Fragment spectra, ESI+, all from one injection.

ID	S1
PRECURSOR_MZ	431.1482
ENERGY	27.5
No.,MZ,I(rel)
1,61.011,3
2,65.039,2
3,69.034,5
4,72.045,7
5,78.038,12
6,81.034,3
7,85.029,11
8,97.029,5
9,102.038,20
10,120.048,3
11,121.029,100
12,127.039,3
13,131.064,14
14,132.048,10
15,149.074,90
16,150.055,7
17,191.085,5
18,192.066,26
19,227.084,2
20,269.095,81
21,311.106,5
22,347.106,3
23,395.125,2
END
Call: Losses from the precursor: C6H10O5 to 269.095. Fragments with one fitting formula: 150.055 C8H8NO2+, 97.029 C5H5O2+. Formula candidates: C18H27N2O8S+ 0.48. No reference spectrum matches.

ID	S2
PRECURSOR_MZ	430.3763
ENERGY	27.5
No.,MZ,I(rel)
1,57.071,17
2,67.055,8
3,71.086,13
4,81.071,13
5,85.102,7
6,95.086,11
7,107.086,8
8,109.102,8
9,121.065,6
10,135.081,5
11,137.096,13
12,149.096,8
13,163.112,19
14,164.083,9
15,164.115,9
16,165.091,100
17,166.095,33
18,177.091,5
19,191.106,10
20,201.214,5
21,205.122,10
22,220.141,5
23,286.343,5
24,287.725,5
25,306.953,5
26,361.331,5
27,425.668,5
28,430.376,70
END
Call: Fragments with one fitting formula: 165.091 C10H13O2+, 163.112 C11H15O+, 149.096 C10H13O+, 137.096 C9H13O+, 135.081 C9H11O+, 121.065 C8H9O+, 95.086 C7H11+, 85.102 C6H13+. No formula scored well. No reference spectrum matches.

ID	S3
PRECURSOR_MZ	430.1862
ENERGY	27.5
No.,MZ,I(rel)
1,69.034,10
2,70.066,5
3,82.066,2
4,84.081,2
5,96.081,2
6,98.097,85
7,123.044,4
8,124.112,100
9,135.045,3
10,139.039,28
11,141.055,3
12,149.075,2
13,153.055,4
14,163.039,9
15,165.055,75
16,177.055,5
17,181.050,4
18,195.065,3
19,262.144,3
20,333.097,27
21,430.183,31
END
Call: Ion formula probably C23H28NO7+.
Assigned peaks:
  m/z 69.034 C4H5O+
  m/z 70.066 C4H8N+
  m/z 98.097 C6H12N+
  m/z 124.112 C8H14N+
  m/z 139.039 C7H7O3+
  m/z 163.039 C9H7O3+
  m/z 165.055 C9H9O3+
  m/z 177.055 C10H9O3+
  m/z 181.050 C9H9O4+
  m/z 333.097 C17H17O7+ (C6H11N lost)
  m/z 430.183 C23H28NO7+ (precursor)

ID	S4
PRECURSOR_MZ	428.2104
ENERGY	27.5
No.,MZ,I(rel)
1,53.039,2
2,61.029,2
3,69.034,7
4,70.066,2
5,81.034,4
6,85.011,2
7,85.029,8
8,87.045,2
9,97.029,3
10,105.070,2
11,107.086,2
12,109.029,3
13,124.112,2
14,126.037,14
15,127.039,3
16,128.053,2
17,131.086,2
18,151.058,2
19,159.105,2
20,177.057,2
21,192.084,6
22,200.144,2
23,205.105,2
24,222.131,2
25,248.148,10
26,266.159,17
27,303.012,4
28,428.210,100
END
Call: Losses from the precursor: C6H12O6 to 248.148. Fragments with one fitting formula: 131.086 C10H11+, 124.112 C8H14N+, 109.029 C6H5O2+, 107.086 C8H11+, 105.070 C8H9+, 97.029 C5H5O2+. No formula scored well. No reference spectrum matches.

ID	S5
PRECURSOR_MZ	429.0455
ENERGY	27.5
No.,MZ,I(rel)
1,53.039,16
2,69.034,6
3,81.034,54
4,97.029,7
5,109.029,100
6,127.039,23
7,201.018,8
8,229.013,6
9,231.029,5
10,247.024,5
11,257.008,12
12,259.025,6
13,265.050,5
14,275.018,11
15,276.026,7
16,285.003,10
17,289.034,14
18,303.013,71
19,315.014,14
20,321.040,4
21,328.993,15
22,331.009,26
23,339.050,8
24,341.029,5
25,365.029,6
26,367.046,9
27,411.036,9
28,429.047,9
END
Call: Ion C20H13O11+, likely [M+H]+ of C20H12O11; structure open.
Assigned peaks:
  m/z 53.039 C4H5+
  m/z 69.034 C4H5O+
  m/z 81.034 C5H5O+
  m/z 97.029 C5H5O2+
  m/z 109.029 C6H5O2+
  m/z 231.029 C12H7O5+
  m/z 247.024 C12H7O6+
  m/z 259.025 C13H7O6+
  m/z 265.050 C16H9O4+
  m/z 275.018 C13H7O7+
  m/z 289.034 C14H9O7+
  m/z 339.050 C18H11O7+ (C2H2O4 lost)
  m/z 341.029 C17H9O8+ (C3H4O3 lost)
  m/z 367.046 C19H11O8+ (CH2O3 lost)
  m/z 411.036 C20H11O10+ (H2O lost)
  m/z 429.047 C20H13O11+ (precursor)

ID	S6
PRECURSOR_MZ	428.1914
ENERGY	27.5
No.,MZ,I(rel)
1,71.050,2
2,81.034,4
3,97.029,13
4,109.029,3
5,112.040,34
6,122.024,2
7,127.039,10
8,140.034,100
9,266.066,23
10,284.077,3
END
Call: Ion formula probably C20H30NO9+.
Chance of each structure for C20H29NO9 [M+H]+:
  CCCCCCCC(=O)OCC1OC(Oc2ccc([N+](=O)[O-])cc2)C(O)C(O)C1O (0.13)
  CCOC(=O)C1=NOC(OC2C(C3COC(C)(C)O3)OC3OC(C)(C)OC32)C(C)=C1 (0.03)
  something else (0.84)
Assigned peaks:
  m/z 97.029 C5H5O2+
  m/z 112.040 C5H6NO2+
  m/z 127.039 C6H7O3+
  m/z 140.034 C6H6NO3+
  m/z 266.066 C12H12NO6+

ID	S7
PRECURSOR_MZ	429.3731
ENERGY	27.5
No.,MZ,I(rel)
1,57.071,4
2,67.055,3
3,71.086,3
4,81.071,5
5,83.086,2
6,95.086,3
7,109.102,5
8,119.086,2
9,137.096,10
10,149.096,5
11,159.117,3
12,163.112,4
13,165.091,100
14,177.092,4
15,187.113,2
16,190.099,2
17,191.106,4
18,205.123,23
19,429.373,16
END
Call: Ion C29H49O2+, likely [M+H]+ of C29H48O2; structure open.
Chance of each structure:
  Cc1c(C)c2c(c(C)c1O)CCC(C)(C=CCC(C)CCCC(C)CCCC(C)C)O2 as [M+H]+ (0.15)
  Cc1c(C)c2c(c(C)c1O)CCC(C)(CCCC(C)CCCC(C)CCCC(C)(C)O)O2 as [M+H-H2O]+ (0.06)
  Cc1c(C)c2c(c(C)c1O)CCC(C)(CCCC(C)CC(O)CC(C)CCCC(C)C)O2 as [M+H-H2O]+ (0.03)
  something else (0.76)
Assigned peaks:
  m/z 57.071 C4H9+
  m/z 81.071 C6H9+
  m/z 109.102 C8H13+
  m/z 137.096 C9H13O+
  m/z 149.096 C10H13O+
  m/z 163.112 C11H15O+
  m/z 165.091 C10H13O2+
  m/z 177.092 C11H13O2+
  m/z 205.123 C13H17O2+
  m/z 429.373 C29H49O2+ (precursor)

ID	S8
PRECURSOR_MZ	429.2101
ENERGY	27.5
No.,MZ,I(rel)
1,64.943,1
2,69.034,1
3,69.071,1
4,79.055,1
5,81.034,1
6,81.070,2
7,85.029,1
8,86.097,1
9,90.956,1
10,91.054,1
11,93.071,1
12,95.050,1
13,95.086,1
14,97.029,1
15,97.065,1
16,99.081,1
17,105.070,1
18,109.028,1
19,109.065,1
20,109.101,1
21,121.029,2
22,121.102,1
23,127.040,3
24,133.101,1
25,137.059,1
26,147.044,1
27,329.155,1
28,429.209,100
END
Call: Fragments with one fitting formula: 133.101 C10H13+, 127.040 C6H7O3+, 109.101 C8H13+, 109.065 C7H9O+, 105.070 C8H9+, 99.081 C6H11O+, 97.065 C6H9O+, 97.029 C5H5O2+, 95.050 C6H7O+, 91.054 C7H7+, 86.097 C5H12N+, 85.029 C4H5O2+, 81.070 C6H9+, 79.055 C6H7+. No formula scored well. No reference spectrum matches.

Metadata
Source given for the study: Punica granatum
Mass spectrometer: Q Exactive
Data set: Reference metabolome of Punica granatum, several tissues, redundant spectra removed
